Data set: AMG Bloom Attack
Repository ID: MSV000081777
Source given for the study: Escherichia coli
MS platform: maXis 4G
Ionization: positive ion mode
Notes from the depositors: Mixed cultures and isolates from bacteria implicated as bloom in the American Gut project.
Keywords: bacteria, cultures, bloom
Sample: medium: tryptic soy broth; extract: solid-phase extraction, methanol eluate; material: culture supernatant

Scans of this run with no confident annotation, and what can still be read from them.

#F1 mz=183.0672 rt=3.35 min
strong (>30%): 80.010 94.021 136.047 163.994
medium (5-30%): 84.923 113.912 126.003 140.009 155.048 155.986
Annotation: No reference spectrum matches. No formula scored well.

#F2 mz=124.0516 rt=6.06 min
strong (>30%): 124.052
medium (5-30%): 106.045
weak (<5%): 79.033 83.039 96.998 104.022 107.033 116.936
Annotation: Ion formula C5H6N3O+; adduct and structure open. A better scan would help confirm this.

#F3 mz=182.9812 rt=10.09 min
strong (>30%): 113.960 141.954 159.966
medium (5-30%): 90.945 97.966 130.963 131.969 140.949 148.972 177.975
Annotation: Reads as inorganic or metal-containing ion. Estimated probability 0.80.

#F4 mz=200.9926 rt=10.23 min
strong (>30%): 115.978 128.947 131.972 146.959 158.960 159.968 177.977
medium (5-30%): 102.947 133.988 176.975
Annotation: Reads as inorganic or metal-containing ion. Estimated probability 0.80.
